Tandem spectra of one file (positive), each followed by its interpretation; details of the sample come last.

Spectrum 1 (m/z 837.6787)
#1 146.982,108 <C2H5NaO4P+>
#2 614.623,23
#3 632.634,24
#4 654.615,999 <C42H81NNaO2+ (loss of C5H14NO4P)>
#5 655.620,72
#6 778.607,421 <C44H86NNaO6P+ (loss of C3H9N)>
#7 779.614,36
#8 837.684,93 <precursor>
Which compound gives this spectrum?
Probably SM 42:1;O2, C47H95N2O6P, as [M+Na]+. (p = 0.82). Elutes at 1452 s.

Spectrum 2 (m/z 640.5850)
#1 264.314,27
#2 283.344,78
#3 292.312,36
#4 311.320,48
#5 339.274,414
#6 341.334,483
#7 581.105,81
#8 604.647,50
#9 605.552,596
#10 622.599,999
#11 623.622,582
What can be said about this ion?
Best ion formula, uncertain: C39H78NO5+. Much of the strong signal is not assigned to this ion. Elutes at 1450 s.

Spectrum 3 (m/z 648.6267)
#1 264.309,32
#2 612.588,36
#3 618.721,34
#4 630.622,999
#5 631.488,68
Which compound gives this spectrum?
The ion is C42H82NO3+. A better scan would help confirm this. Elutes at 1458 s.

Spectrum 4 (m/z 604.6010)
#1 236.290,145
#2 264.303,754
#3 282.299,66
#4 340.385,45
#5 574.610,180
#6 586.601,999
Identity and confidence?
The ion is C40H78NO2+. A better scan would help confirm this. Much of the strong signal is not assigned to this ion. Elutes at 1460 s.

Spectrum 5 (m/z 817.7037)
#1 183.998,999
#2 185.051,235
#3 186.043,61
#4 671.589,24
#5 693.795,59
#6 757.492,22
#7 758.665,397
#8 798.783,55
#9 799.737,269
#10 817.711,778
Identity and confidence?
Best ion formula, uncertain: C47H96N2O6P+. What was isolated is the M+2 isotope of that ion. Elutes at 1452 s.

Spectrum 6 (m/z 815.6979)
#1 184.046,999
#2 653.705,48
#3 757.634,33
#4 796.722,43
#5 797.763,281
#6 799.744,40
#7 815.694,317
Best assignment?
Best ion formula, uncertain: C47H96N2O6P+. Elutes at 1469 s.

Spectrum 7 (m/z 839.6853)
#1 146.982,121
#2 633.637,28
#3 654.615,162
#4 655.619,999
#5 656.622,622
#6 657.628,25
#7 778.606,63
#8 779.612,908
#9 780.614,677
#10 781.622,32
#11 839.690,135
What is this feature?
Tentatively the lipid SM 42:1;O2 (C47H95N2O6P, [M+Na]+). What was isolated is the M+2 isotope of that ion. (p = 0.60). Elutes at 1448 s.

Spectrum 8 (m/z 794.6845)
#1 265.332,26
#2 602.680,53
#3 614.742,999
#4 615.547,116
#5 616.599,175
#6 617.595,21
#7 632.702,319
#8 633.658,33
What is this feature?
The ion is C48H92NO7+. A better scan would help confirm this. Much of the strong signal is not assigned to this ion. Elutes at 1455 s.

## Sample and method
Organism or sample type: Homo sapiens
Material: plasma
Extract: modified Folch chloroform/methanol
Method: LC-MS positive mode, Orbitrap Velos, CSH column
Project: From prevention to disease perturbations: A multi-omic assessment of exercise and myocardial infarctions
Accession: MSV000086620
